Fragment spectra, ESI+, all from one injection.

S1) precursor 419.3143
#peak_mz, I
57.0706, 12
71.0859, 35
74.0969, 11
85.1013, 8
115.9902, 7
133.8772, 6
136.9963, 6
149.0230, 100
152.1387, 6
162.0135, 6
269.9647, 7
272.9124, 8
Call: Low-mass fragments fit 85.1013 C6H13+, 74.0969 C4H12N+, 71.0859 C5H11+, 57.0706 C4H9+. Formula: undetermined. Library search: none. Eluted at 801 s.

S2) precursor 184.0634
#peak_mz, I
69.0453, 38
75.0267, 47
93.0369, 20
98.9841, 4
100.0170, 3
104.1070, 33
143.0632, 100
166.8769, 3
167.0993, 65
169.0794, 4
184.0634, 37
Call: Mass differences fit SO3 to 104.1070. Low-mass fragments fit 104.1070 C5H14NO+, 69.0453 C3H5N2+. Formula: undetermined. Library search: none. Eluted at 711 s.

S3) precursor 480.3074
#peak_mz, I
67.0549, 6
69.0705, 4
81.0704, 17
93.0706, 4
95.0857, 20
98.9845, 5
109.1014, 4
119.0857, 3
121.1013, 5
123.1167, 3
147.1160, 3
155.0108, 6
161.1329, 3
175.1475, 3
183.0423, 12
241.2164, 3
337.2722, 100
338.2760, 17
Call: [M+NH4]+ of C23H43O7P; a weak lead is CCCCCC=CCC=CCCCCCCCC(=O)OCC(O)COP(=O)(O)OCC or something close to it. Class: Glycerophospholipids. Eluted at 837 s.
Ranked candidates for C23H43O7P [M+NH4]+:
- CCCCCC=CCC=CCCCCCCCC(=O)OCC(O)COP(=O)(O)OCC, p=0.31
- CCCCCC=CCC=CCCCCCCCC(=O)OC(CO)COP(=O)(O)OCC (in silico), p=0.04
- other, p=0.65
Fragment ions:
- 67.0549: C5H7+
- 81.0704: C6H9+
- 95.0857: C7H11+
- 98.9845: H4O4P+
- 109.1014: C8H13+
- 121.1013: C9H13+
- 155.0108: C3H8O5P+
- 183.0423: C5H12O5P+
- 337.2722: C21H37O3+ (C2H10NO4P lost)

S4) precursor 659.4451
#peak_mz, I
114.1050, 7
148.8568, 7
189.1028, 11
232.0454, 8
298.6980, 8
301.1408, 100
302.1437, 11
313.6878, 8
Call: Formula candidates: C34H63N2O10+, score 0.09. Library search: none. Eluted at 736 s.

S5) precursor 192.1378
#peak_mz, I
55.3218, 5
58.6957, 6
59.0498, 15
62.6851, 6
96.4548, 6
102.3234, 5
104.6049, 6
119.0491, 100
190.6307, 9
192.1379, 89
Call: The ion is C12H18NO+. Class: Benzene and substituted derivatives. Eluted at 726 s.
Fragment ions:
- 59.0498: C3H7O+ (C9H11N lost)
- 119.0491: C8H7O+ (C4H11N lost)
- 192.1379: C12H18NO+ precursor

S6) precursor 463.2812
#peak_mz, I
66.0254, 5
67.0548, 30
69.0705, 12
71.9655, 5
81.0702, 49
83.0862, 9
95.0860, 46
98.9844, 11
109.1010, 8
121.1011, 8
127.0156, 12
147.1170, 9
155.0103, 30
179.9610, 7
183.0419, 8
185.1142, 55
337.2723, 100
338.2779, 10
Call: [M+H]+ of C23H43O7P; a weak lead is CCCCCC=CCC=CCCCCCCCC(=O)OCC(O)COP(=O)(O)OCC or something close to it. Class: Glycerophospholipids. Eluted at 844 s.
Ranked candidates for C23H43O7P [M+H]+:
- CCCCCC=CCC=CCCCCCCCC(=O)OCC(O)COP(=O)(O)OCC, p=0.30
- CCCCCC=CCC=CCCCCCCCC(=O)OC(CO)COP(=O)(O)OCC (in silico), p=0.03
- other, p=0.67
Fragment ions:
- 67.0548: C5H7+
- 69.0705: C5H9+
- 81.0702: C6H9+
- 83.0862: C6H11+
- 95.0860: C7H11+
- 98.9844: H4O4P+
- 109.1010: C8H13+
- 121.1011: C9H13+
- 127.0156: C2H8O4P+
- 147.1170: C11H15+
- 155.0103: C3H8O5P+
- 183.0419: C5H12O5P+
- 337.2723: C21H37O3+ (C2H7O4P lost)

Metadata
Organisms in the study include: Bacteria, Fungi
Mass spectrometer: Q Exactive Plus
Study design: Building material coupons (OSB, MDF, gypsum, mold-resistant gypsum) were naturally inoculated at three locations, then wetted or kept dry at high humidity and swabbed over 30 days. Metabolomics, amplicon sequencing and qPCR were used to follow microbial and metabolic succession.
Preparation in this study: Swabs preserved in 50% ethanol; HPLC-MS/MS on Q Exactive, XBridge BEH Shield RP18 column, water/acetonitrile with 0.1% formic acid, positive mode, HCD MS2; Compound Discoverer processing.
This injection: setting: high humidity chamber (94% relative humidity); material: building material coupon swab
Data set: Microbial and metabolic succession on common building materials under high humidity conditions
